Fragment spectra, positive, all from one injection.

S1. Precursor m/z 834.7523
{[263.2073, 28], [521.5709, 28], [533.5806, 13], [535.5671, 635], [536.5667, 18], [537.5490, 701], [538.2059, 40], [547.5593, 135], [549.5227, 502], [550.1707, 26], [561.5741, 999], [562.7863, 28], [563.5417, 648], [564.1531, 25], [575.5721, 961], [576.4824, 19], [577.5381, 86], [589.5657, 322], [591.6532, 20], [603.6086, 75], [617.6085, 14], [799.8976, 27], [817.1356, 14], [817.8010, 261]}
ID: Best ion formula, uncertain: C52H100NO6+. Retention time: 69.7 min.

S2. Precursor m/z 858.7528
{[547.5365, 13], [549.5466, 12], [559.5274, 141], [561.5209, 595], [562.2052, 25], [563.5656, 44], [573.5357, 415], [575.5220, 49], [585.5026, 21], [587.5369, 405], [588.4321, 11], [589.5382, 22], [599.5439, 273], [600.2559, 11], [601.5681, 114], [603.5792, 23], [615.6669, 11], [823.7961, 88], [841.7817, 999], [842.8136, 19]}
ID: Best ion formula, uncertain: C54H100NO6+. Retention time: 69.0 min.

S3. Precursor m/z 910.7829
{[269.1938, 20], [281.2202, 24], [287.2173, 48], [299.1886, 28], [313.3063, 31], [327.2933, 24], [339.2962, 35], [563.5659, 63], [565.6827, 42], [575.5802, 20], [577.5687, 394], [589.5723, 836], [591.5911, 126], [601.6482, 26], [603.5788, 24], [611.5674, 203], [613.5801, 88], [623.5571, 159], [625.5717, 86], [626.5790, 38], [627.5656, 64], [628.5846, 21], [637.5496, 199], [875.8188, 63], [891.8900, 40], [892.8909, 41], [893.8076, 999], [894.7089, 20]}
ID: Best ion formula, uncertain: C58H104NO6+. Retention time: 69.8 min.

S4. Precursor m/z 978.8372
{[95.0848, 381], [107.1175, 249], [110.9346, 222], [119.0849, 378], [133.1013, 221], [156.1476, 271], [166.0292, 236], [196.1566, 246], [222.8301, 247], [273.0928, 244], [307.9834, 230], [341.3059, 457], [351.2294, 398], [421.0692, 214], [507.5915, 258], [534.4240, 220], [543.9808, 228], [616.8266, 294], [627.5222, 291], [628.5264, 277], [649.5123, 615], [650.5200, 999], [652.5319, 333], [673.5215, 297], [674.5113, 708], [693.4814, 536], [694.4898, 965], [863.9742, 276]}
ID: Best ion formula, uncertain: C63H110NO6+. The selected precursor is its M+2 isotope peak. Retention time: 69.9 min.

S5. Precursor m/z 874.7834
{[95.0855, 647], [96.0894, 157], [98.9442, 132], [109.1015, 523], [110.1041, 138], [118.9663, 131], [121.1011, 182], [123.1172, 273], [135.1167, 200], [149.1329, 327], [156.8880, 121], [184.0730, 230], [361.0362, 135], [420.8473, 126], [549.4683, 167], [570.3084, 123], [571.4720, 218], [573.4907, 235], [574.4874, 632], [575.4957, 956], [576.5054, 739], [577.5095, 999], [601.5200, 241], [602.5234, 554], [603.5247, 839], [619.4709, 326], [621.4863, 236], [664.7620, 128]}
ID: The ion is C55H104NO6+. Retention time: 69.2 min.

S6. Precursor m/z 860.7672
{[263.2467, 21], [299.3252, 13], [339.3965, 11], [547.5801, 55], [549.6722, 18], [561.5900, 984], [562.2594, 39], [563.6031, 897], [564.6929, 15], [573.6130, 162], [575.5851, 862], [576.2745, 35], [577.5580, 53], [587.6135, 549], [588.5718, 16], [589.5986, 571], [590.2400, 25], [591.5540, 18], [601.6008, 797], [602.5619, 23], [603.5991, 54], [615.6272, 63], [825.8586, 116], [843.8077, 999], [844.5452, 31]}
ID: Best ion formula, uncertain: C54H102NO6+. Retention time: 69.7 min.

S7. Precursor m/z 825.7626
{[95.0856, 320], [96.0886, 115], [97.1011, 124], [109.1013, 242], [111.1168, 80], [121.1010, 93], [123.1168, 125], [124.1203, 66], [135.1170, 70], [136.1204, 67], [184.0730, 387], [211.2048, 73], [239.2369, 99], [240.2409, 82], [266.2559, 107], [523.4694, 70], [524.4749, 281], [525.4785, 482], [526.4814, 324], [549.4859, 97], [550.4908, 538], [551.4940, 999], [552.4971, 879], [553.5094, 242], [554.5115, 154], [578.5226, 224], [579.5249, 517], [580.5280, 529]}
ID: Small ions: 135.1170 C10H15+, 123.1168 C9H15+, 121.1010 C9H13+, 111.1168 C8H15+, 109.1013 C8H13+, 97.1011 C7H13+, 95.0856 C7H11+. Retention time: 70.0 min.

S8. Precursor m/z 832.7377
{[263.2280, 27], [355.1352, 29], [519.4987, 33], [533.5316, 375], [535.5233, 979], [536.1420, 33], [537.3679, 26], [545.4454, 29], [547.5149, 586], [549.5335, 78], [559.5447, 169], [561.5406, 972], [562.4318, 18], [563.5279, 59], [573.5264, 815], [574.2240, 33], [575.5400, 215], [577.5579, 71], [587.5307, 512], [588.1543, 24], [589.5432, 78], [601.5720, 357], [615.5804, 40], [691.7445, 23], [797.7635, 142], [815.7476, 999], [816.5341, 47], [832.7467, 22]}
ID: Best ion formula, uncertain: C52H98NO6+. Retention time: 68.9 min.

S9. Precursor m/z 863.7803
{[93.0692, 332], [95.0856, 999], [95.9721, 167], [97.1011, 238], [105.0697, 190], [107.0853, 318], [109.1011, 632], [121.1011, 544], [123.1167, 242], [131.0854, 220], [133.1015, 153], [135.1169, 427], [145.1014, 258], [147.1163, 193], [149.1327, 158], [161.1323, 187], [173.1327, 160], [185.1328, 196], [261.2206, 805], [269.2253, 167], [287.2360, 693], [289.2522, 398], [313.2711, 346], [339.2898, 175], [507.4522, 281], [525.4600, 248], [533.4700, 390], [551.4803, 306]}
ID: Small ions: 173.1327 C13H17+, 161.1323 C12H17+, 149.1327 C11H17+, 147.1163 C11H15+, 145.1014 C11H13+, 135.1169 C10H15+, 133.1015 C10H13+, 131.0854 C10H11+, 123.1167 C9H15+, 121.1011 C9H13+, 109.1011 C8H13+, 107.0853 C8H11+, 105.0697 C8H9+, 97.1011 C7H13+, 95.0856 C7H11+, 93.0692 C7H9+. Retention time: 70.0 min.

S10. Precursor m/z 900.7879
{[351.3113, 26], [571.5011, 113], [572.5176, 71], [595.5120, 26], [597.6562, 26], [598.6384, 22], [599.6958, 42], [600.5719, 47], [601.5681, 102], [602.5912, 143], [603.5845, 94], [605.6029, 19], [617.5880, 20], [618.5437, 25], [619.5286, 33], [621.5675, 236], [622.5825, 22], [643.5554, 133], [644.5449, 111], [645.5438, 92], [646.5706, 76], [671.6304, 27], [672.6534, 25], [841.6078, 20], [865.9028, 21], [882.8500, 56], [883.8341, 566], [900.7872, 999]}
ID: Best ion formula, uncertain: C57H104NO6+. The selected precursor is its M+2 isotope peak. Retention time: 68.8 min.

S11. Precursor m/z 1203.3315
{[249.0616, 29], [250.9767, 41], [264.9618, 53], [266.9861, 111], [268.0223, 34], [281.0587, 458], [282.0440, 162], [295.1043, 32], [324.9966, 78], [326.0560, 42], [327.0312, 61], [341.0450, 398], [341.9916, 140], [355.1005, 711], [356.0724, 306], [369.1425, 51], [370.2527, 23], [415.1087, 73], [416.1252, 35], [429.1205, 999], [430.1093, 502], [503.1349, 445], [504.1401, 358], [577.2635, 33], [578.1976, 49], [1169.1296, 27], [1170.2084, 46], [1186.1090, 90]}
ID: Reads as siloxane background ion. A better scan would help confirm this. Retention time: 69.1 min.

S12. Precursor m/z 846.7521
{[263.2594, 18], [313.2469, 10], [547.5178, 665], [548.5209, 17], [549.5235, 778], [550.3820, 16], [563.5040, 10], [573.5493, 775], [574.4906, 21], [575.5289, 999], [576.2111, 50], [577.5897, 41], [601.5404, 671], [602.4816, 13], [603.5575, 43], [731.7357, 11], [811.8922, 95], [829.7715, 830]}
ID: Best ion formula, uncertain: C53H100NO6+. Retention time: 69.3 min.
Peak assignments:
549.5235: C36H69O3+
573.5493: C38H71NO2+•
575.5289: C37H69NO3+•
577.5897: C39H77O2+
601.5404: C36H73O6+
603.5575: C36H75O6+

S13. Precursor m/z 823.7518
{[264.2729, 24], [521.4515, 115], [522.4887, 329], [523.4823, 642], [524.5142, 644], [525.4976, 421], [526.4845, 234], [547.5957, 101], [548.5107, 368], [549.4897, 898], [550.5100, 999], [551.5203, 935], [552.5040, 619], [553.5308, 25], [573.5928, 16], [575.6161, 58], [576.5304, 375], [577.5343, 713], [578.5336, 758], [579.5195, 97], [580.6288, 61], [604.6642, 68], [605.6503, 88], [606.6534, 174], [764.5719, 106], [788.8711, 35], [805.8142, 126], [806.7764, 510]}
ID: Best ion formula, uncertain: C55H99O4+. Retention time: 69.2 min.

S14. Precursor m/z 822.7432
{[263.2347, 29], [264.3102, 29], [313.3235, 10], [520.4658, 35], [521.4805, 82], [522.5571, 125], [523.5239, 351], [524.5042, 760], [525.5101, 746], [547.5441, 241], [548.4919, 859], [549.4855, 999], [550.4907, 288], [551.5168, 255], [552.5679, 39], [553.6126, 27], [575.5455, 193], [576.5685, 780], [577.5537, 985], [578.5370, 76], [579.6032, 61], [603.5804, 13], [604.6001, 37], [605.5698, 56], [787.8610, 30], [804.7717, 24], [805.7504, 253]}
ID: Best ion formula, uncertain: C51H98NO6+. The selected precursor is its M+2 isotope peak. Retention time: 69.4 min.

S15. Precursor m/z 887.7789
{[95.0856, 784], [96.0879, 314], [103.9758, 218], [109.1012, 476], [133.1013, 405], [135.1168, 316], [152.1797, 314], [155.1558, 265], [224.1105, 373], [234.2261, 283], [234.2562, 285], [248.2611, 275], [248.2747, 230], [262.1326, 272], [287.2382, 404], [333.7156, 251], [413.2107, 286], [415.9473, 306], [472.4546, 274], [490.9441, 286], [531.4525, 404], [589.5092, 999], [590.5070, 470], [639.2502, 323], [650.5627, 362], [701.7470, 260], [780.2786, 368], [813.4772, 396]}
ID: Best ion formula, uncertain: C55H103N2O6+. Another ion of the same compound would help confirm this. Retention time: 69.3 min.

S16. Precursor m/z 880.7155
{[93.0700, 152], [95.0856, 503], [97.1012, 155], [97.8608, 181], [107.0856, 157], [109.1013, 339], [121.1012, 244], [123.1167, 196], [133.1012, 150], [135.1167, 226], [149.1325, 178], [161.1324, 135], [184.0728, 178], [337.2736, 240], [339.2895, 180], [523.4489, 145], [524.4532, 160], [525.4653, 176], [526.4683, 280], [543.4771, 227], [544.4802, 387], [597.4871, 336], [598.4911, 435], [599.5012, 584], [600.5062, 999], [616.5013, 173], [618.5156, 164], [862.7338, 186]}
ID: Small ions: 161.1324 C12H17+, 149.1325 C11H17+, 135.1167 C10H15+, 133.1012 C10H13+, 123.1167 C9H15+, 121.1012 C9H13+, 109.1013 C8H13+, 107.0856 C8H11+, 97.1012 C7H13+, 95.0856 C7H11+, 93.0700 C7H9+. Retention time: 68.8 min.

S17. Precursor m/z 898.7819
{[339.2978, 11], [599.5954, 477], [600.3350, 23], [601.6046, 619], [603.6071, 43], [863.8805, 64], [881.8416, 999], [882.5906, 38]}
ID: The ion is C57H104NO6+. A better scan would help confirm this. Retention time: 69.6 min.

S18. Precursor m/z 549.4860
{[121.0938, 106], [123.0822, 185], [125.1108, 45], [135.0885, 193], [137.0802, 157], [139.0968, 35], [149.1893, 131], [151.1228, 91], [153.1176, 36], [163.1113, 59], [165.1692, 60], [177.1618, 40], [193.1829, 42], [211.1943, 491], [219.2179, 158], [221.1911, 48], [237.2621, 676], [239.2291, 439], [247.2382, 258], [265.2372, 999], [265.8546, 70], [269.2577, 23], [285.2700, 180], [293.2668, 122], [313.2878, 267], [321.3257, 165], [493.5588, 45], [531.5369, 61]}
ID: The ion is C35H65O4+. A better scan would help confirm this. Retention time: 70.0 min.

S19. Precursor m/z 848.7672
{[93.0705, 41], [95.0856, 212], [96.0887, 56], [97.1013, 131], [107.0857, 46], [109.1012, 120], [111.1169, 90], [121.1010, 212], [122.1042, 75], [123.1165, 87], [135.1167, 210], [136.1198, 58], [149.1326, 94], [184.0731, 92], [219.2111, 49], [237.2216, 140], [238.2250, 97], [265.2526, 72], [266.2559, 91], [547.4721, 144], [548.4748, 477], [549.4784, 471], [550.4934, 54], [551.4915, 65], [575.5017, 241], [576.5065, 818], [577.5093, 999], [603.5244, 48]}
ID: The ion is C53H102NO6+. Retention time: 69.1 min.

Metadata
Organism or sample type: Mus musculus
Mass spectrometer: LTQ Orbitrap Velos Pro
Study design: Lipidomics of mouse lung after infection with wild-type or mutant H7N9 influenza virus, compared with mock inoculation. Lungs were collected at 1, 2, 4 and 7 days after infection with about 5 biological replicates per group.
Sample metadata: method: lipidomics LC-MS/MS positive mode, LTQ Orbitrap Velos Pro; time: 7 days; material: lung
Dataset: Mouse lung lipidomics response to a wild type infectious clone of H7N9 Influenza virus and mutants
